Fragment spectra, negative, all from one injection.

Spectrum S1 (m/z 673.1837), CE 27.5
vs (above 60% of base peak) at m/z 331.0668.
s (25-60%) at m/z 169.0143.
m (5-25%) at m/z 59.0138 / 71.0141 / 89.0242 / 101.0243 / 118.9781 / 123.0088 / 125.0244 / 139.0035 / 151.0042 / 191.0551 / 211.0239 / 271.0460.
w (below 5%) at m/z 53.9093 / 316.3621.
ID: By mass alone: 125.0244 C6H5O3-, 101.0243 C4H5O3-, 89.0242 C3H5O3-, 71.0141 C3H3O2-, 59.0138 C2H3O2-. No formula scored well. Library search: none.

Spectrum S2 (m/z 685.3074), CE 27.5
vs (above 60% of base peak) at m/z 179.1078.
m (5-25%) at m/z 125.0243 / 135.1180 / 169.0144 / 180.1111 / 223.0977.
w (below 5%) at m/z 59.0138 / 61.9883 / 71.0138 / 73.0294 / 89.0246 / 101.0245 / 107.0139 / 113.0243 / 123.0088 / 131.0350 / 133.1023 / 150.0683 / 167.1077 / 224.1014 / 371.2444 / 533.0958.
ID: Candidate ion formulas, none certain: C33H49O15- (score 0.88, explains 85%). The first would be C33H50O15 as [M-H]-. If C33H49O15-: peaks explained: 223.0977 C12H15O4-, 179.1078 C11H15O2-, 169.0144 C7H5O5-, 135.1180 C10H15-, 125.0243 C6H5O3-. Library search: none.

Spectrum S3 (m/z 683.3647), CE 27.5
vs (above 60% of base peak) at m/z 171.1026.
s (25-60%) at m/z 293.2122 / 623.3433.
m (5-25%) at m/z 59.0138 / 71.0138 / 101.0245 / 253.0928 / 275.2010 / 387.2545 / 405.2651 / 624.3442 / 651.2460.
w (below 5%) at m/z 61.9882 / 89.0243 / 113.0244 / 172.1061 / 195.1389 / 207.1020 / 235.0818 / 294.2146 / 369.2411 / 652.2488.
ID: Precursor loses C2H4O2 to 623.3433. By mass alone: 171.1026 C9H15O3-, 101.0245 C4H5O3-, 71.0138 C3H3O2-, 59.0138 C2H3O2-. No formula scored well. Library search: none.

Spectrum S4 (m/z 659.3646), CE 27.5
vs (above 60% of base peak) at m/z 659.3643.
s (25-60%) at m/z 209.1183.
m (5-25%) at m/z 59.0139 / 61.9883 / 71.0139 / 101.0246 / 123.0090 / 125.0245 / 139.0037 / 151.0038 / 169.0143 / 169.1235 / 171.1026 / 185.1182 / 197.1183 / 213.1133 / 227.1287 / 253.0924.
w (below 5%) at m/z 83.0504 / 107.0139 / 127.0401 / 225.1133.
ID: Candidate ion formulas, none certain: C33H55O13- (score 0.90, explains 92%). If C33H55O13-: fragment formulas: 253.0924 C9H17O8-, 227.1287 C12H19O4-, 225.1133 C12H17O4-, 213.1133 C11H17O4-, 209.1183 C12H17O3-, 197.1183 C11H17O3-, 185.1182 C10H17O3-, 171.1026 C9H15O3-, 169.1235 C10H17O2-, 169.0143 C7H5O5-, 127.0401 C6H7O3-, 125.0245 C6H5O3-, 101.0246 C4H5O3-, 83.0504 C5H7O-, 71.0139 C3H3O2-, 59.0139 C2H3O2-. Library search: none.

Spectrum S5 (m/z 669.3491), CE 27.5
vs (above 60% of base peak) at m/z 209.1182 [C12H17O3-] / 223.1339 [C13H19O3-].
m (5-25%) at m/z 59.0138 [C2H3O2-] / 83.0502 [C5H7O-] / 195.1390 [C12H19O2-] / 205.1234 [C13H17O2-] / 210.1220 / 224.1374 / 227.1288 [C12H19O4-] / 253.0928 [C9H17O8-] / 459.2231 [C22H35O10-].
w (below 5%) at m/z 69.0345 / 71.0139 [C3H3O2-] / 89.0246 / 101.0245 / 163.1128 / 165.1286 / 167.1080 / 171.1026 / 179.1442 / 235.0821 / 261.1497.
ID: Ion formula probably C34H53O13-.

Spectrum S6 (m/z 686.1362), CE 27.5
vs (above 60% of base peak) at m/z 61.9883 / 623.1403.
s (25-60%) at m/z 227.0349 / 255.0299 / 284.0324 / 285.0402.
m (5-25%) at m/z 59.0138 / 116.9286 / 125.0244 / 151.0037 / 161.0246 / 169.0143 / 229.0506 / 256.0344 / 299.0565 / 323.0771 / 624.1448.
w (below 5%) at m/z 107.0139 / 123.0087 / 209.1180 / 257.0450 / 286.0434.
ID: By mass alone: 125.0244 C6H5O3-, 59.0138 C2H3O2-. No formula scored well. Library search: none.

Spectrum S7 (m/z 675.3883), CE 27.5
vs (above 60% of base peak) at m/z 211.1340 [C12H19O3-] / 439.1738 [C18H32O10P-].
s (25-60%) at m/z 78.9591 [O3P-] / 152.9959 [C3H6O5P-] / 253.2173 [C16H29O2-] / 675.3879 [precursor].
m (5-25%) at m/z 183.1391 [C11H19O2-] / 212.1371 / 440.1770.
w (below 5%) at m/z 96.9695 / 110.9853 / 171.0066 / 193.1236 / 225.1134 / 227.0323 / 239.1289 / 254.2210 / 255.2333 [C16H31O2-] / 281.2477 / 347.1269 / 421.1634 / 483.2742.
ID: Ion formula probably C34H60O11P-.

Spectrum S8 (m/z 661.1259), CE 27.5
vs (above 60% of base peak) at m/z 169.0143 [C7H5O5-].
s (25-60%) at m/z 125.0245 [C6H5O3-] / 357.0461 [C14H13O11-].
m (5-25%) at m/z 71.0138 [C3H3O2-] / 108.0217 [C6H4O2-•] / 152.0116 [C7H4O4-•] / 153.0193 [C7H5O4-] / 163.0643 / 285.0622 [C12H13O8-] / 375.0487 / 375.0969.
w (below 5%) at m/z 59.0137 [C2H3O2-] / 109.0295 [C6H5O2-] / 145.0143 / 151.0034 / 154.9985 / 164.0711 / 170.0176 / 211.0243 / 325.0194 / 326.1239 / 643.2328.
ID: Ion C26H29O20-, likely [M-H]- of C26H30O20; structure open.

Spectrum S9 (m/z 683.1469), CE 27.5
vs (above 60% of base peak) at m/z 88.9881 [C2HO4-].
m (5-25%) at m/z 60.9931 [CHO3-] / 284.0324 / 593.1511 [C27H29O15- (C2H2O4 lost)].
w (below 5%) at m/z 89.9913 / 169.0140 / 227.0345 / 255.0300 / 285.0406 / 594.1573.
ID: Ion formula probably C29H31O19-.

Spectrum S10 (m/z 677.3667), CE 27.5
vs (above 60% of base peak) at m/z 78.9590 [O3P-] / 152.9958 [C3H6O5P-] / 169.1234 [C10H17O2-] / 441.1530 [C17H30O11P-] / 677.3667 [precursor].
s (25-60%) at m/z 213.1132 [C11H17O4-].
m (5-25%) at m/z 96.9696 [H2O4P-] / 151.1128 [C10H15O-] / 171.0061 [C3H8O6P-] / 209.1182 [C12H17O3-] / 281.2487 [C18H33O2-] / 349.1057 [C14H22O8P-] / 423.1424 [C17H28O10P-] / 442.1561.
w (below 5%) at m/z 170.1264 / 185.1178 / 195.1017 / 227.0320 / 253.2162 / 255.2317 / 395.1461 / 645.3777.
ID: Ion formula probably C33H58O12P-.

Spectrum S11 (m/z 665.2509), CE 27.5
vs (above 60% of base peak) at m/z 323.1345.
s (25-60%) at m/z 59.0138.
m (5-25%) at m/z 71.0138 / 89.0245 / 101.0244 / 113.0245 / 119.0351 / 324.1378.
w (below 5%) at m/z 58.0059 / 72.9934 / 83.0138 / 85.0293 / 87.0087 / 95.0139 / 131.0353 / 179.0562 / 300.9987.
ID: Candidate ion formulas, none certain: C25H45O20- (score 0.88, explains 100%); C38H37N2O9- (score 0.09, explains 100%). If C25H45O20-: peaks explained: 323.1345 C13H23O9-, 119.0351 C4H7O4-, 113.0245 C5H5O3-, 101.0244 C4H5O3-, 89.0245 C3H5O3-, 71.0138 C3H3O2-, 59.0138 C2H3O2-. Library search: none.

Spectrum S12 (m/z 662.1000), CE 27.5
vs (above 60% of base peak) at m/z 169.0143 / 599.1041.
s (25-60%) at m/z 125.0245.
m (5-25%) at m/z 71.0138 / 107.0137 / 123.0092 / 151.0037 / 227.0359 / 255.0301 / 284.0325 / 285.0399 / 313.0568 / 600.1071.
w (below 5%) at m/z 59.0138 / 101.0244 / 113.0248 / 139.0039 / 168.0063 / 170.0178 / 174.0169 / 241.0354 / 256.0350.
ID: By mass alone: 125.0245 C6H5O3-, 71.0138 C3H3O2-. No formula scored well. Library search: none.

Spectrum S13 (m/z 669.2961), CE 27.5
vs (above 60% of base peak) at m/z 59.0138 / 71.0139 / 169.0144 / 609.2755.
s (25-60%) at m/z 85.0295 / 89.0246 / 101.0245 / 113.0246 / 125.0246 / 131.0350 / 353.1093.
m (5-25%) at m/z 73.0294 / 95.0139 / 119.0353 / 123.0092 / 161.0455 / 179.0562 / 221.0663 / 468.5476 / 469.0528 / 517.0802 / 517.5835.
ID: Precursor loses C2H4O2 to 609.2755. Candidate ion formulas, none certain: C29H49O17- (score 0.50, explains 89%). If C29H49O17-: fragments: 609.2755 C27H45O15-, 353.1093 C13H21O11-, 221.0663 C8H13O7-, 179.0562 C6H11O6-, 169.0144 C7H5O5-, 161.0455 C6H9O5-, 131.0350 C5H7O4-, 125.0246 C6H5O3-, 119.0353 C4H7O4-, 113.0246 C5H5O3-, 101.0245 C4H5O3-, 95.0139 C5H3O2-, 89.0246 C3H5O3-, 85.0295 C4H5O2-, 73.0294 C3H5O2-, 71.0139 C3H3O2-, 59.0138 C2H3O2-. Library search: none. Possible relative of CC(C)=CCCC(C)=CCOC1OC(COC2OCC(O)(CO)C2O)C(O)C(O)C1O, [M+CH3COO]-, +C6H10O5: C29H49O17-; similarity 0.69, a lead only.

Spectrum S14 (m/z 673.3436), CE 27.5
vs (above 60% of base peak) at m/z 209.1182 [C12H17O3-].
m (5-25%) at m/z 83.0502 [C5H7O-] / 210.1216 / 227.1287 [C12H19O4-] / 253.0928 [C9H17O8-].
w (below 5%) at m/z 59.0138 / 71.0138 / 80.0268 / 81.0347 / 89.0244 / 101.0243 / 163.1129 / 165.1285 / 171.1028 / 191.1080 / 235.0820 / 247.1348.
ID: Probably MGDG 24:4;O4, C33H54O14, as [M-H]-.

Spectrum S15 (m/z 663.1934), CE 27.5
vs (above 60% of base peak) at m/z 191.0562 [C7H11O6-].
m (5-25%) at m/z 85.0296 [C4H5O2-] / 93.0347 [C6H5O-] / 211.0764 [C14H11O2-].
w (below 5%) at m/z 59.0139 / 71.0139 / 87.0087 / 109.0298 / 111.0454 / 119.0503 / 127.0404 / 171.0299 / 173.0453 / 192.0600 / 210.0688 / 373.1285 / 663.1937 [precursor].
ID: Ion formula probably C31H35O16-.

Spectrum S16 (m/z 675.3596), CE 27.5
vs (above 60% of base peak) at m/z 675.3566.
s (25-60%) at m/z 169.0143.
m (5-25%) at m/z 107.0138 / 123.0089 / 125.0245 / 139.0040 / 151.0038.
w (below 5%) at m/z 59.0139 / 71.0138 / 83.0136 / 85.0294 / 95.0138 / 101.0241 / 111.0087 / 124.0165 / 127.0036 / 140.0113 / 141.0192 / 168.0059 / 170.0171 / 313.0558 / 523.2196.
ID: By mass alone: 127.0036 C5H3O4-, 125.0245 C6H5O3-, 111.0087 C5H3O3-, 101.0241 C4H5O3-, 95.0138 C5H3O2-, 85.0294 C4H5O2-, 71.0138 C3H3O2-, 59.0139 C2H3O2-. No formula scored well. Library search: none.

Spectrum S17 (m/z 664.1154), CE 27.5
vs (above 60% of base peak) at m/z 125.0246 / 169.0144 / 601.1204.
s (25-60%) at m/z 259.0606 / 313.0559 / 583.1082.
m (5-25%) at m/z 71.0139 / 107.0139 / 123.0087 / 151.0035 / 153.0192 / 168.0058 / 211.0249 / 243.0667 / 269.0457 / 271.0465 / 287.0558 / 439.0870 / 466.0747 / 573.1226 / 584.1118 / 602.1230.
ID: Ion formula probably C28H26NO18-.

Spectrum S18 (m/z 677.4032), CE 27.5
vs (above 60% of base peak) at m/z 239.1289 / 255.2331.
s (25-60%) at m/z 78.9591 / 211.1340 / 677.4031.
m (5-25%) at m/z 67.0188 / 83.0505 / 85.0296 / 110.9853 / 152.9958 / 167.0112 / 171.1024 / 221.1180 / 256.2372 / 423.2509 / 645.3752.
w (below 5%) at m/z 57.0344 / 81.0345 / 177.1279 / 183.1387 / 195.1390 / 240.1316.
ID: By mass alone: 85.0296 C4H5O2-, 83.0505 C5H7O-, 67.0188 C4H3O-. No formula scored well. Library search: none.

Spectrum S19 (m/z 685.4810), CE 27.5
vs (above 60% of base peak) at m/z 255.2328 [C16H31O2-] / 279.2327 [C18H31O2-] / 281.2483 [C18H33O2-].
s (25-60%) at m/z 78.9590 [O3P-] / 449.2671 [C22H42O7P-].
m (5-25%) at m/z 110.9854 [CH4O4P-] / 167.0114 [C4H8O5P-] / 253.2171 [C16H29O2-] / 256.2363 / 280.2365 / 282.2525 / 450.2711 / 685.4826 [precursor].
w (below 5%) at m/z 152.9959 / 185.0218 / 254.2198 / 278.2202 / 417.1331 / 423.2513 [C20H40O7P-] / 424.2524 / 429.2433 / 447.2504.
ID: [M-H]- of C38H71O8P; a weak lead is CCCCCCCC=CCCCCCCCC(=O)OCC(COP(=O)(O)OC)OC(=O)CCCCCCCC=CCCCCCCC or something close to it. Likely class: Glycerophospholipids.
Chance of each structure for C38H71O8P [M-H]-: CCCCCC=CCC=CCCCCCCCC(=O)OCC(COP(=O)(O)OC)OC(=O)CCCCCCCCCCCCCCC (in silico) 0.13 | CCCCCCC=CCCCCCCCC(=O)OCC(COP(=O)(O)OC)OC(=O)CCCCCCCC=CCCCCCCCC 0.11 | CCCCCCCC=CCCCCCCCC(=O)OCC(COP(=O)(O)OC)OC(=O)CCCCCCCC=CCCCCCCC 0.04 | not listed 0.72

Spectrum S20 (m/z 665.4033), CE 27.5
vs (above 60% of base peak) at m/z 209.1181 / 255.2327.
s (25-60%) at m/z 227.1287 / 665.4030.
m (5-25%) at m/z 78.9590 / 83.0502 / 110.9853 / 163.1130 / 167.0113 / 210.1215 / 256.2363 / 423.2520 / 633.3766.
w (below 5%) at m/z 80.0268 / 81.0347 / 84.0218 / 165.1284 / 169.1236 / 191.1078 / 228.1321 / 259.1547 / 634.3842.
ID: Precursor loses CH4O to 633.3766. Candidate ion formulas, none certain: C33H62O11P- (score 0.80, explains 90%). The first would be C33H63O11P as [M-H]-. If C33H62O11P-: fragments: 633.3766 C32H58O10P-, 423.2520 C20H40O7P-, 255.2327 C16H31O2-, 227.1287 C12H19O4-, 209.1181 C12H17O3-, 167.0113 C4H8O5P-, 163.1130 C11H15O-, 110.9853 CH4O4P-, 83.0502 C5H7O-, 78.9590 O3P-. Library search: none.

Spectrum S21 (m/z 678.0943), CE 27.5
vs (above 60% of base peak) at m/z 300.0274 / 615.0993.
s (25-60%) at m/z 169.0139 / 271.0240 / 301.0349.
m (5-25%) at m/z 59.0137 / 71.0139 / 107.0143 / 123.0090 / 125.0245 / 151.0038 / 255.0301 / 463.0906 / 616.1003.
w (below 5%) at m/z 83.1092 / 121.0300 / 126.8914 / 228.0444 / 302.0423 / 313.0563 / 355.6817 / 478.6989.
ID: By mass alone: 125.0245 C6H5O3-, 71.0139 C3H3O2-, 59.0137 C2H3O2-. No formula scored well. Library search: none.

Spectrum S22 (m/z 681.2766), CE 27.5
vs (above 60% of base peak) at m/z 681.2755 [precursor].
m (5-25%) at m/z 59.0138 [C2H3O2-] / 61.9883 / 71.0139 [C3H3O2-] / 109.0293 [C6H5O2-] / 124.0166 [C6H4O3-•] / 125.0246 [C6H5O3-] / 137.0244 [C7H5O3-] / 138.0325 [C7H6O3-•] / 169.0140 [C7H5O5-] / 189.0555 [C11H9O3-] / 190.0637 [C11H10O3-•].
w (below 5%) at m/z 85.0294 [C4H5O2-] / 89.0242 [C3H5O3-] / 101.0243 [C4H5O3-] / 123.0086 / 149.0239 [C8H5O3-] / 150.0318 [C8H6O3-•] / 152.0112 [C7H4O4-•] / 194.9926 / 247.0605 / 371.1870 [C22H27O5-].
ID: Ion formula probably C33H45O15-.

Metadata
Source given for the study: Toxicodendron succedaneum
Acquired on: Q Exactive
Project: Reference metabolome of Toxicodendron succedaneum, several tissues, redundant spectra removed
